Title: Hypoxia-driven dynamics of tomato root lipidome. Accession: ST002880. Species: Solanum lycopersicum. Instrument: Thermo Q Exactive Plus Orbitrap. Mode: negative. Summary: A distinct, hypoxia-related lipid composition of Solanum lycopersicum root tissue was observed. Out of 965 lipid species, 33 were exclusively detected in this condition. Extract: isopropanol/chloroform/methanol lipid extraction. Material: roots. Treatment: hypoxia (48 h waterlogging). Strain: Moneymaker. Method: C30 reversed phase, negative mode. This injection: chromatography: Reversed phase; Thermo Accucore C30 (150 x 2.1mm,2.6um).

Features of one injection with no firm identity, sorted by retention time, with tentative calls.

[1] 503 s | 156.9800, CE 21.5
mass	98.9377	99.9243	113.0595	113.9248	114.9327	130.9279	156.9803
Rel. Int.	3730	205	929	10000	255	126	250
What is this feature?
Reads as inorganic or metal-containing ion.

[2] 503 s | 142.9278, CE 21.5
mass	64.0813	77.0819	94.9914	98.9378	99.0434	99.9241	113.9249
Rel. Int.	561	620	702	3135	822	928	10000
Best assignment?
Reads as inorganic or metal-containing ion.

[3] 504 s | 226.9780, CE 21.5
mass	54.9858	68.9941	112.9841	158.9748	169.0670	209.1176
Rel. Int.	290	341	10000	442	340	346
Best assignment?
Reads as inorganic or metal-containing ion. This scan alone may not settle the call.

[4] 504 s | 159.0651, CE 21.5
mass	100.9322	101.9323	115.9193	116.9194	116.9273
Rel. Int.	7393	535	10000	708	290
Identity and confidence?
Reads as inorganic or metal-containing ion. The spectrum may be mixed.

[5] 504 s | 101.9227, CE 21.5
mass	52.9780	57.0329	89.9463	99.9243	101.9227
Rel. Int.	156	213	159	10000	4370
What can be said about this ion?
Reads as inorganic or metal-containing ion. The spectrum may be mixed.

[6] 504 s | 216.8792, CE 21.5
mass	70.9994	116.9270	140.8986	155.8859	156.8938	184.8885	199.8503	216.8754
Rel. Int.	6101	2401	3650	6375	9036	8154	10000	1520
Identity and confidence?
Reads as inorganic or metal-containing ion. The spectrum may be mixed.

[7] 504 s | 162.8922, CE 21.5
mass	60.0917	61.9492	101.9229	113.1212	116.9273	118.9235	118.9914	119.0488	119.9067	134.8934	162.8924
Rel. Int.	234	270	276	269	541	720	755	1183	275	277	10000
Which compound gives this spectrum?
Reads as inorganic or metal-containing ion. This scan alone may not settle the call. The spectrum may be mixed.

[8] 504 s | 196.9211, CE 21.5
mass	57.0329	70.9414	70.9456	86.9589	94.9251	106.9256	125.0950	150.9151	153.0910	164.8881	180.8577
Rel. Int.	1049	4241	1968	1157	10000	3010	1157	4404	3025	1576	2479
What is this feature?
Reads as inorganic or metal-containing ion.

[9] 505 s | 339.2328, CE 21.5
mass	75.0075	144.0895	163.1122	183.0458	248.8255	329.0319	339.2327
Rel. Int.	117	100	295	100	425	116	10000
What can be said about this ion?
Fragment formulas: 183.0458 C12H7O2-, 163.1122 C11H15O-. The ion is C23H31O2-.

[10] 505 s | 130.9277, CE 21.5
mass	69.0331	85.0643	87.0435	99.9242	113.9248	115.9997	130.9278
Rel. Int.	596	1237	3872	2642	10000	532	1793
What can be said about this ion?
Reads as inorganic or metal-containing ion. The spectrum may be mixed.

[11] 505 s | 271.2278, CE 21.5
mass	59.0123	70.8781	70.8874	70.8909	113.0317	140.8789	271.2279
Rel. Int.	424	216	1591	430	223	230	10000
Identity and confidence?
Best ion formula, uncertain: C16H31O3-. This scan alone may not settle the call.

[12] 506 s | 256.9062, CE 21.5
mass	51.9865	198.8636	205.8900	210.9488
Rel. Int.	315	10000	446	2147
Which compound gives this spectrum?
Reads as inorganic or metal-containing ion.

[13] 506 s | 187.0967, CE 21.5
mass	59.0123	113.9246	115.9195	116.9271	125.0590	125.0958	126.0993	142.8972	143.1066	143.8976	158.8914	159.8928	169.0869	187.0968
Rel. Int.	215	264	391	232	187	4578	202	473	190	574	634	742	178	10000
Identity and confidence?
Reads as inorganic or metal-containing ion. This scan alone may not settle the call.

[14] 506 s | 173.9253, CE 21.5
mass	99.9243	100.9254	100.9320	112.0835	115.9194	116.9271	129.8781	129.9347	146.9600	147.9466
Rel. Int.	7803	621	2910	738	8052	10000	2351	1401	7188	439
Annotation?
Reads as inorganic or metal-containing ion.

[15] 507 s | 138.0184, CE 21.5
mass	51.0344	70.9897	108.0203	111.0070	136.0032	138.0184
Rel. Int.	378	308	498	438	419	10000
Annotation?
Reads as inorganic or metal-containing ion. This scan alone may not settle the call.

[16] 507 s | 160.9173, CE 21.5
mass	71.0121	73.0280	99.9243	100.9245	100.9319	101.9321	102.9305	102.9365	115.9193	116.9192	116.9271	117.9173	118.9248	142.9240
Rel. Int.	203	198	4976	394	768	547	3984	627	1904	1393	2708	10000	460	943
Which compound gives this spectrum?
Reads as inorganic or metal-containing ion. The spectrum may be mixed.

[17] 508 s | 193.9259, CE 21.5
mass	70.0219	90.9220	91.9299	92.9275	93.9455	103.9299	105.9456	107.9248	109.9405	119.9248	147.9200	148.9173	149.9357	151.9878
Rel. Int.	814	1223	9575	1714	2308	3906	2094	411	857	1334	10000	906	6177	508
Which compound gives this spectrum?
Reads as inorganic or metal-containing ion.

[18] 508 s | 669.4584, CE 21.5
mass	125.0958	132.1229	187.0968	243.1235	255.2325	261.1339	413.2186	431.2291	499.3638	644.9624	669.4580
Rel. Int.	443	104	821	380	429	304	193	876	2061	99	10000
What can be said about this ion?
Fragments: 499.3638 C28H51O7-, 431.2291 C21H35O9-, 261.1339 C12H21O6-, 255.2325 C16H31O2-, 243.1235 C12H19O5-, 187.0968 C9H15O4-. Best ion formula, uncertain: C37H65O10-.

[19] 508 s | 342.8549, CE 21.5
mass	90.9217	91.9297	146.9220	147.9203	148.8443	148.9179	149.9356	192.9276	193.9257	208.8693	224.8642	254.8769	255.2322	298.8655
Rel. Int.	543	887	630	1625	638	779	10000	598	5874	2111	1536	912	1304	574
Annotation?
Reads as inorganic or metal-containing ion.

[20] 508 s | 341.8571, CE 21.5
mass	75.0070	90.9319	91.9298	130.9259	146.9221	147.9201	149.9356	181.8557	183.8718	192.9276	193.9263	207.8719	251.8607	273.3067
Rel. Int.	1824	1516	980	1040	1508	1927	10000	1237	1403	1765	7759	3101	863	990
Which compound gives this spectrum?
Reads as inorganic or metal-containing ion.

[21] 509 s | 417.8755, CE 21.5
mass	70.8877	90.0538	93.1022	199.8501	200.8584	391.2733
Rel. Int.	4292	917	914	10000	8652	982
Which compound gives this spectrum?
Reads as inorganic or metal-containing ion. This scan alone may not settle the call.

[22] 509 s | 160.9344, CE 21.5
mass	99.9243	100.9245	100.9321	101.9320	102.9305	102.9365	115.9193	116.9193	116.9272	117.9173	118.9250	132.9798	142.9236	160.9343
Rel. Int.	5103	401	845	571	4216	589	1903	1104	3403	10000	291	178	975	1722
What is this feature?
Reads as inorganic or metal-containing ion. The spectrum may be mixed.

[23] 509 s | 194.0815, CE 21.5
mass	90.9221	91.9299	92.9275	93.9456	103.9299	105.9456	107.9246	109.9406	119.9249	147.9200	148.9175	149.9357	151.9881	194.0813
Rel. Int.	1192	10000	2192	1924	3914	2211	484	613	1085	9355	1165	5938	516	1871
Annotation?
Reads as inorganic or metal-containing ion. The spectrum may be mixed.

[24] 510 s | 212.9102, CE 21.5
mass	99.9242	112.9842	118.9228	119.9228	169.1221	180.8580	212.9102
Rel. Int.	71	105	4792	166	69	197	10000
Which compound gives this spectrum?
Reads as inorganic or metal-containing ion.

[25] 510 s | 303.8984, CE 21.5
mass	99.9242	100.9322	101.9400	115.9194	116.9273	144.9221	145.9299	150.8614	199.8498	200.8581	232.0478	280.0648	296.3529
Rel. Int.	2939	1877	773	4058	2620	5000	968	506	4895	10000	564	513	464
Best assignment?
Reads as inorganic or metal-containing ion.

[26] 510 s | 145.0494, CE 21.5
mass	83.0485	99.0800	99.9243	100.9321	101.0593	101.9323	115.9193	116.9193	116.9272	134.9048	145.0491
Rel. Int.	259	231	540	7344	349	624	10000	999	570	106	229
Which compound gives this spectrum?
Reads as inorganic or metal-containing ion. The spectrum may be mixed.

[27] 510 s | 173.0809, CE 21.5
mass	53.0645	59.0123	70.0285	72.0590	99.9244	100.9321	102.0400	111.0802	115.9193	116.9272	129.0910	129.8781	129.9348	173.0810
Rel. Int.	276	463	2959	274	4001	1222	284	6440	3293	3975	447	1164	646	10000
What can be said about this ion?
Reads as inorganic or metal-containing ion.

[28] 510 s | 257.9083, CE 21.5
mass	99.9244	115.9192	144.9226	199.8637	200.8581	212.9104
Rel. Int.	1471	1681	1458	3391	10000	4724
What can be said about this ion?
Reads as inorganic or metal-containing ion.

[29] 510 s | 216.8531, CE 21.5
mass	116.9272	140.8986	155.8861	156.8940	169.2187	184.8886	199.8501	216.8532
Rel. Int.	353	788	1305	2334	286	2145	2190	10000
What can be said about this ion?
Reads as inorganic or metal-containing ion.
